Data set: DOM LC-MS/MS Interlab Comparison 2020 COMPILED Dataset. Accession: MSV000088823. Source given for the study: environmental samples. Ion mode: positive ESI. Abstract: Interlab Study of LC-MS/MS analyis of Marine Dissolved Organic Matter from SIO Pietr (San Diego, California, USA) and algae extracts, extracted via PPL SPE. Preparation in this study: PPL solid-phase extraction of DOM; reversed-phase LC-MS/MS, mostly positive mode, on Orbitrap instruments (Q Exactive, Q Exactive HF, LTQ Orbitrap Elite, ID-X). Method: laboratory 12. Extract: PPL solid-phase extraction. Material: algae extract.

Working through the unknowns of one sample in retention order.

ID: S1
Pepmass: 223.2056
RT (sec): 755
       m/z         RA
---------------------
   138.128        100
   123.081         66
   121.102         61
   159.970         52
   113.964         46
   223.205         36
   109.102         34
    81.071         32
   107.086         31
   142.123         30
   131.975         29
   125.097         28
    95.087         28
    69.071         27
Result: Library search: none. No formula scored well. By mass alone: 109.102 C8H13+, 107.086 C8H11+, 95.087 C7H11+, 81.071 C6H9+, 69.071 C5H9+.

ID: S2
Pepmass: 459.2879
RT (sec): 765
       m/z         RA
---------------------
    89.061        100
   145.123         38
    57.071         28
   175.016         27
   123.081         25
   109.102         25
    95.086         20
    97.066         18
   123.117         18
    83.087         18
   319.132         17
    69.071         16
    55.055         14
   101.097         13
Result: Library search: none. Candidate ion formulas, none certain: C24H44O6P+ (score 0.33, explains 90%); C31H39O3+ (score 0.13, explains 80%). By mass alone: 109.102 C8H13+, 101.097 C6H13O+, 97.066 C6H9O+, 95.086 C7H11+, 89.061 C4H9O2+, 83.087 C6H11+, 69.071 C5H9+. Often a marker: 89.061 (polyethylene glycol unit); isomers are possible.

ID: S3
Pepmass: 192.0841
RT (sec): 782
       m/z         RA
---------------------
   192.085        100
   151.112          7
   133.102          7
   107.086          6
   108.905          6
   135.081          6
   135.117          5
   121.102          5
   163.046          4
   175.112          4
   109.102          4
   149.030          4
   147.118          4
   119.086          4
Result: Best ion formula, uncertain: C11H14NS+. The call may need more than this one scan.

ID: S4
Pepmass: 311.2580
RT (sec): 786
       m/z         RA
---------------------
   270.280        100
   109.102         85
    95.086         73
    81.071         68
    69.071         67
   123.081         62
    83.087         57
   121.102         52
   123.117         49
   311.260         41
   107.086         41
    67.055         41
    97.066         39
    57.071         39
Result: The ion is C19H35O3+. (p = 1.00).
Peak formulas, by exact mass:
  311.260 C19H35O3+ precursor
  109.102 C8H13+
  107.086 C8H11+
  97.066 C6H9O+
  95.086 C7H11+
  83.087 C6H11+
  81.071 C6H9+
  69.071 C5H9+
  67.055 C5H7+
  57.071 C4H9+

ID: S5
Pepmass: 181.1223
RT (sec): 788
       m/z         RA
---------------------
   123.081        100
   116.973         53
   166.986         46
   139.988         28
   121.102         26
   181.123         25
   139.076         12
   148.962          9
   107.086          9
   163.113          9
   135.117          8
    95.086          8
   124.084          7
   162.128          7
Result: Ion C11H17O2+, likely [M+H]+ of C11H16O2; structure open. (p = 0.73).
Peak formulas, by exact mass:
  181.123 C11H17O2+ precursor
  163.113 C11H15O+
  139.076 C8H11O2+
  107.086 C8H11+
  95.086 C7H11+
Candidates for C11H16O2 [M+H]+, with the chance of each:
  Dihydroactinidiolide, CC1(C)CCCC2(C)OC(=O)C=C12: 18%
  not listed: 82%

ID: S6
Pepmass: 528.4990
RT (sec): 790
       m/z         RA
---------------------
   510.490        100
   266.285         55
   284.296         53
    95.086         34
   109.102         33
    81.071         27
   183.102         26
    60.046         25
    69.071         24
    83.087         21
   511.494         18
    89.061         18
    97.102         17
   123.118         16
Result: Ion C32H66NO4+, likely [M+H]+ of C32H65NO4; structure open. (p = 1.00).
Peak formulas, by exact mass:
  510.490 C32H64NO3+
  284.296 C18H38NO+
  266.285 C18H36N+
  183.102 C10H15O3+
  109.102 C8H13+
  97.102 C7H13+
  95.086 C7H11+
  83.087 C6H11+
  81.071 C6H9+
  69.071 C5H9+
  60.046 C2H6NO+

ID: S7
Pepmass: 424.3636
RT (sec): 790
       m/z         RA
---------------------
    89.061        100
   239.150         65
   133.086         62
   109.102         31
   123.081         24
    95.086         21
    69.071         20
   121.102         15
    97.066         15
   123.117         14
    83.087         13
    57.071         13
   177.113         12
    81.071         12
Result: [M+NH4]+ of C22H46O6; probably Laureth-5, CCCCCCCCCCCCOCCOCCOCCOCCOCCO or a near isomer. Likely class: Organooxygen compounds. (p = 0.72).
Peak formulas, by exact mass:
  239.150 C10H23O6+
  109.102 C8H13+
  97.066 C6H9O+
  95.086 C7H11+
  83.087 C6H11+
  81.071 C6H9+
  69.071 C5H9+
  57.071 C4H9+
Candidates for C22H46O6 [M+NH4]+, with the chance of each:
  Laureth-5, CCCCCCCCCCCCOCCOCCOCCOCCOCCO: 18%
  CCCCCCCCCCC(C)OCCOCCOCCOCCOCCO: 8%
  CCCCCCCCCC(CC)OCCOCCOCCOCCOCCO: 5%
  not listed: 69%

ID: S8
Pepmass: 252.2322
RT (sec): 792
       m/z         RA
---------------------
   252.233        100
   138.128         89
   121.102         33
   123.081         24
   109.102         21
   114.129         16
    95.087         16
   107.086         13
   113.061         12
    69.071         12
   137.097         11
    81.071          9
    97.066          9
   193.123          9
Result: Ion C16H30NO+, likely [M+H]+ of C16H29NO; structure open. (p = 0.79).
Peak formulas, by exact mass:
  252.233 C16H30NO+ precursor
  138.128 C9H16N+
  114.129 C7H16N+
  109.102 C8H13+
  107.086 C8H11+
  97.066 C6H9O+
  95.087 C7H11+
  81.071 C6H9+
  69.071 C5H9+

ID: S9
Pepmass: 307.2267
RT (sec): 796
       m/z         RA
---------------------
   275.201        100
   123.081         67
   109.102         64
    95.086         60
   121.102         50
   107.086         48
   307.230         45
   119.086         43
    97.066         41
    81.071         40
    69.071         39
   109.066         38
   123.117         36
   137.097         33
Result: The ion is C19H31O3+. (p = 1.00).
Peak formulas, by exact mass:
  307.230 C19H31O3+ precursor
  119.086 C9H11+
  109.102 C8H13+
  109.066 C7H9O+
  107.086 C8H11+
  97.066 C6H9O+
  95.086 C7H11+
  81.071 C6H9+
  69.071 C5H9+
Candidates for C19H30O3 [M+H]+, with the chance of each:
  CCC=CCC1C(=O)C=CC1CCCCCCCC(=O)OC: 10%
  not listed: 90%

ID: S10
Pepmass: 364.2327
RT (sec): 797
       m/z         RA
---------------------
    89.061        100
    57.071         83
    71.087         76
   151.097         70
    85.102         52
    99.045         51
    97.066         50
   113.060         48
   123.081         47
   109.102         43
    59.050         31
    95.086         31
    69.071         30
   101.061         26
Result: Best ion formula, uncertain: C17H34NO7+. (p = 0.63).
Peak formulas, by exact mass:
  151.097 C6H15O4+
  113.060 C6H9O2+
  109.102 C8H13+
  101.061 C5H9O2+
  99.045 C5H7O2+
  97.066 C6H9O+
  95.086 C7H11+
  89.061 C4H9O2+
  85.102 C6H13+
  71.087 C5H11+
  69.071 C5H9+
  59.050 C3H7O+
  57.071 C4H9+

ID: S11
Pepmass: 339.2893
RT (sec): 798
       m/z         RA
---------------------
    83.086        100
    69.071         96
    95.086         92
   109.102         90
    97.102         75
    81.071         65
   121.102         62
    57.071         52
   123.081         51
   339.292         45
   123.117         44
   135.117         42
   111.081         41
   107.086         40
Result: Best ion formula, uncertain: C21H39O3+. Likely class: Glycerolipids. This scan alone may not settle the call. (p = 0.88).
Peak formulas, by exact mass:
  339.292 C21H39O3+ precursor
  111.081 C7H11O+
  109.102 C8H13+
  107.086 C8H11+
  97.102 C7H13+
  95.086 C7H11+
  83.086 C6H11+
  81.071 C6H9+
  69.071 C5H9+
  57.071 C4H9+

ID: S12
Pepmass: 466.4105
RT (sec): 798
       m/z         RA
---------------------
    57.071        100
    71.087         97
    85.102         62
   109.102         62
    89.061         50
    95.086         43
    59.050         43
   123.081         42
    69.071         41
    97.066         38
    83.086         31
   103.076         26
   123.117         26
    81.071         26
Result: Ion C25H56NO6+, likely [M+NH4]+ of C25H52O6; structure open. This scan alone may not settle the call. (p = 0.86).
Peak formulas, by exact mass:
  109.102 C8H13+
  103.076 C5H11O2+
  97.066 C6H9O+
  95.086 C7H11+
  85.102 C6H13+
  83.086 C6H11+
  81.071 C6H9+
  71.087 C5H11+
  69.071 C5H9+
  59.050 C3H7O+
  57.071 C4H9+
Candidates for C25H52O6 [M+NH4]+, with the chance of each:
  CCCCCCCCCCCCCCCOCCOCCOCCOCCOCCO: 23%
  CC(C)CCCC(C)CCCC(C)CCOCCOCCOCCOCCOCCO: 3%
  not listed: 74%

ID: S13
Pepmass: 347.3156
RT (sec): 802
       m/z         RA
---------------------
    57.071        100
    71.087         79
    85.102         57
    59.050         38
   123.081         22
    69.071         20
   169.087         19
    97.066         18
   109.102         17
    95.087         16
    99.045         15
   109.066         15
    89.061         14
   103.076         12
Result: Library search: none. No formula scored well. By mass alone: 109.102 C8H13+, 109.066 C7H9O+, 103.076 C5H11O2+, 99.045 C5H7O2+, 97.066 C6H9O+, 95.087 C7H11+, 89.061 C4H9O2+, 85.102 C6H13+, 71.087 C5H11+.

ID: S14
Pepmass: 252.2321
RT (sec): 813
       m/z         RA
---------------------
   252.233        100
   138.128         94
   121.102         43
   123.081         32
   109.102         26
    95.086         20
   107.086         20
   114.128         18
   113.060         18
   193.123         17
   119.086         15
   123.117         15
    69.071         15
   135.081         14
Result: Ion C16H30NO+, likely [M+H]+ of C16H29NO; structure open. (p = 0.79).
Peak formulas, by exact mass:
  252.233 C16H30NO+ precursor
  138.128 C9H16N+
  135.081 C9H11O+
  119.086 C9H11+
  114.128 C7H16N+
  109.102 C8H13+
  107.086 C8H11+
  95.086 C7H11+
  69.071 C5H9+

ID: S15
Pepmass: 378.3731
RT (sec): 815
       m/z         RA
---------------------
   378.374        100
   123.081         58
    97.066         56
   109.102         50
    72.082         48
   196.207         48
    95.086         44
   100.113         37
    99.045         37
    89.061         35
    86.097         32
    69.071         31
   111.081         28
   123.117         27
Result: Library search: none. No formula scored well. By mass alone: 111.081 C7H11O+, 109.102 C8H13+, 100.113 C6H14N+, 99.045 C5H7O2+, 97.066 C6H9O+, 95.086 C7H11+, 89.061 C4H9O2+, 86.097 C5H12N+, 72.082 C4H10N+, 69.071 C5H9+. Often a marker: 89.061 (polyethylene glycol unit), 86.097 (leucine or isoleucine immonium); isomers are possible.

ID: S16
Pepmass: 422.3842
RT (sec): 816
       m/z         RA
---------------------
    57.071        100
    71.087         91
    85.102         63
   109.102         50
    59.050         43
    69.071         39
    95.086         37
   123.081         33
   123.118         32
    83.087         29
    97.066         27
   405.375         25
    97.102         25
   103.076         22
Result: Best ion formula, uncertain: C23H52NO5+. (p = 0.77).
Peak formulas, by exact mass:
  109.102 C8H13+
  103.076 C5H11O2+
  97.102 C7H13+
  97.066 C6H9O+
  95.086 C7H11+
  85.102 C6H13+
  83.087 C6H11+
  71.087 C5H11+
  69.071 C5H9+
  59.050 C3H7O+
  57.071 C4H9+

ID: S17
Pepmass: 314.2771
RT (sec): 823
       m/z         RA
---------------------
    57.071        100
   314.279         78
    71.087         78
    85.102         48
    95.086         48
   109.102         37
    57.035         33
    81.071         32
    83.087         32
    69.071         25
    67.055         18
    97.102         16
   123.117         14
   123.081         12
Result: The ion is C19H37O3+. What was isolated is the M+1 isotope of that ion. (p = 0.98)

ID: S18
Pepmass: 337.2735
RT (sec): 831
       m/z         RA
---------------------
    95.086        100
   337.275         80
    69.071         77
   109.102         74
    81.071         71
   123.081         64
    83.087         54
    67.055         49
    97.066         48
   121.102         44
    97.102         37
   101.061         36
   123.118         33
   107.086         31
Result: Probably MG 18:2, C21H38O4, as [M+H-H2O]+. (p = 0.87).
Peak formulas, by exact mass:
  337.275 C21H37O3+ precursor
  109.102 C8H13+
  107.086 C8H11+
  101.061 C5H9O2+
  97.102 C7H13+
  97.066 C6H9O+
  95.086 C7H11+
  83.087 C6H11+
  81.071 C6H9+
  69.071 C5H9+
  67.055 C5H7+

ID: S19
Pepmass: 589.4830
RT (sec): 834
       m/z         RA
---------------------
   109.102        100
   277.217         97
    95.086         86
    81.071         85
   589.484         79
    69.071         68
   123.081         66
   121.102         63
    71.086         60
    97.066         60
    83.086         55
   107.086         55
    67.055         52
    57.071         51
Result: Best ion formula, uncertain: C37H65O5+. (p = 0.51).
Peak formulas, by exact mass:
  589.484 C37H65O5+ precursor
  277.217 C18H29O2+
  109.102 C8H13+
  107.086 C8H11+
  97.066 C6H9O+
  95.086 C7H11+
  83.086 C6H11+
  81.071 C6H9+
  71.086 C5H11+
  69.071 C5H9+
  67.055 C5H7+
  57.071 C4H9+

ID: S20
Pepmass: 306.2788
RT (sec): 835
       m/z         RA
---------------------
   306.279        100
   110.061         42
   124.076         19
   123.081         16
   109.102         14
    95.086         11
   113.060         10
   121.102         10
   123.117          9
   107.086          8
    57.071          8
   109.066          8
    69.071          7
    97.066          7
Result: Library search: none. Candidate ion formulas, none certain: C20H36NO+ (score 0.80, explains 86%). The first would be C20H35NO as [M+H]+. If C20H36NO+: fragment formulas: 124.076 C7H10NO+, 110.061 C6H8NO+, 109.102 C8H13+, 109.066 C7H9O+, 107.086 C8H11+, 97.066 C6H9O+, 95.086 C7H11+, 69.071 C5H9+, 57.071 C4H9+.

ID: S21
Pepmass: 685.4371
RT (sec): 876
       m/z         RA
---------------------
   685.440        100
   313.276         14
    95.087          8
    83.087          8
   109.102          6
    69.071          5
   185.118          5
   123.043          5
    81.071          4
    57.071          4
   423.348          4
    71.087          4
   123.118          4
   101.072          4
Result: Best ion formula, uncertain: C42H63NaO4P+. Likely class: Organic phosphoric acids and derivatives. This ion alone may not settle the call. (p = 0.85).
Peak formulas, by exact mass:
  685.440 C42H63NaO4P+ precursor
  109.102 C8H13+
  95.087 C7H11+
  83.087 C6H11+
  81.071 C6H9+
  71.087 C5H11+
  69.071 C5H9+
  57.071 C4H9+

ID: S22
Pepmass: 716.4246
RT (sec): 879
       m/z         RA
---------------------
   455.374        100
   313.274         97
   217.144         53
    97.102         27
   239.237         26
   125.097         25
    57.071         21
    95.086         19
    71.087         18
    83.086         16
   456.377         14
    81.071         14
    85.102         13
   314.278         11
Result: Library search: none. No formula scored well. By mass alone: 97.102 C7H13+, 95.086 C7H11+, 85.102 C6H13+, 83.086 C6H11+, 81.071 C6H9+, 71.087 C5H11+.

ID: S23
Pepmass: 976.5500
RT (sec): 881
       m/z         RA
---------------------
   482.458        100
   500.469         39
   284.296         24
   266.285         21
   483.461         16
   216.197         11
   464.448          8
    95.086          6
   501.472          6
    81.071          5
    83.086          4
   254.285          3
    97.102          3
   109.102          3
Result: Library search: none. No formula scored well. By mass alone: 95.086 C7H11+, 81.071 C6H9+.

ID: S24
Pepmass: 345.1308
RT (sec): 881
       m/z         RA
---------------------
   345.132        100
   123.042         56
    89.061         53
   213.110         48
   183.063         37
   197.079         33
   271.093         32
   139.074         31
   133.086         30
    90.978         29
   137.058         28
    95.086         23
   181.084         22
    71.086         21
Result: Ion C17H22NaO6+, likely [M+Na]+ of C17H22O6; structure open. (p = 0.76).
Peak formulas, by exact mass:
  345.132 C17H22NaO6+ precursor
  197.079 C8H14NaO4+
  183.063 C7H12NaO4+
  181.084 C8H14NaO3+
  139.074 C6H12NaO2+
  137.058 C6H10NaO2+
  123.042 C5H8NaO2+
  95.086 C7H11+
  89.061 C4H9O2+
  71.086 C5H11+

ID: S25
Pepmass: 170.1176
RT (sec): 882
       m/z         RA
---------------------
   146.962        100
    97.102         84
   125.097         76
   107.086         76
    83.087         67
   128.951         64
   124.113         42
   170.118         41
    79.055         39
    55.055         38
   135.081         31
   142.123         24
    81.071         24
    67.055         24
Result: The ion is C9H16NO2+. (p = 0.99).
Peak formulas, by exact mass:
  170.118 C9H16NO2+ precursor
  142.123 C8H16NO+
  135.081 C9H11O+
  124.113 C8H14N+
  107.086 C8H11+
  97.102 C7H13+
  83.087 C6H11+
  81.071 C6H9+
  79.055 C6H7+
  67.055 C5H7+
  55.055 C4H7+

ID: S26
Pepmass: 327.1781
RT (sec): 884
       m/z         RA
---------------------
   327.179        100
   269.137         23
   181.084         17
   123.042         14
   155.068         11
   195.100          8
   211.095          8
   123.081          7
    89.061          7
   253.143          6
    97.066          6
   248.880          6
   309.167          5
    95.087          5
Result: Ion C15H28NaO6+, likely [M+Na]+ of C15H28O6; structure open. (p = 0.89).
Peak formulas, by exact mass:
  327.179 C15H28NaO6+ precursor
  253.143 C12H22NaO4+
  211.095 C9H16NaO4+
  195.100 C9H16NaO3+
  181.084 C8H14NaO3+
  155.068 C6H12NaO3+
  123.042 C5H8NaO2+
  97.066 C6H9O+
  95.087 C7H11+
  89.061 C4H9O2+

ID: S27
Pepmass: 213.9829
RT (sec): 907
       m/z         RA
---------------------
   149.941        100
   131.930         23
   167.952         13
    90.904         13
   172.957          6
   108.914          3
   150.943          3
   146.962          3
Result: Likely inorganic or metal-containing ion. (p = 0.80)
